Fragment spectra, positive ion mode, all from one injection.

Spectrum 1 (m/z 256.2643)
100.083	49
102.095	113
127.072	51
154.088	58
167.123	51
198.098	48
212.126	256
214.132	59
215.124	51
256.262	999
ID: Ion formula probably C16H34NO+. This scan alone may not settle the call. RT = 608 s

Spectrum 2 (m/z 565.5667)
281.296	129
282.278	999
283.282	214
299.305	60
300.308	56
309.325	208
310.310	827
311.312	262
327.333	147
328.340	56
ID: [M+H]+ of C36H72N2O2; probably N-[2-(hexadecanoylamino)ethyl]octadecanamide, CCCCCCCCCCCCCCCCCC(=O)NCCNC(=O)CCCCCCCCCCCCCCC or a near isomer. Likely class: Fatty Acyls. This scan alone may not settle the call. RT = 621 s.
Annotated peaks: 310.310 = C20H40NO+ | 309.325 = C20H41N2+ | 299.305 = C18H39N2O+ | 282.278 = C18H36NO+ | 281.296 = C18H37N2+
Chance of each structure for C36H72N2O2 [M+H]+: N-[2-(hexadecanoylamino)ethyl]octadecanamide, CCCCCCCCCCCCCCCCCC(=O)NCCNC(=O)CCCCCCCCCCCCCCC: 0.73 | something else: 0.27

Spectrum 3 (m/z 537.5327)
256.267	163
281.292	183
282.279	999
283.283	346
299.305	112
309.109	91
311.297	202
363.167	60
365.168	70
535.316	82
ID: Ion formula probably C34H69N2O2+. RT = 622 s.
Annotated peaks: 299.305 = C18H39N2O+ | 282.279 = C18H36NO+
Chance of each structure for C34H68N2O2 [M+H]+: N-[2-(hexadecanoylamino)ethyl]hexadecanamide, CCCCCCCCCCCCCCCC(=O)NCCNC(=O)CCCCCCCCCCCCCCC: 0.29 | 2-hexyl-N-[2-(2-hexyldecanoylamino)ethyl]decanamide, CCCCCCCCC(CCCCCC)C(=O)NCCNC(=O)C(CCCCCC)CCCCCCCC: 0.03 | something else: 0.68

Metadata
Source: Staphylococcus aureus
Acquired on: maXis
Treatment: monoculture
Setting: anaerobic culture
Strain: JE2
Medium: BHI liquid medium
Method: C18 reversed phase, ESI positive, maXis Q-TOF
Material: culture supernatant XAD16 extract
Project: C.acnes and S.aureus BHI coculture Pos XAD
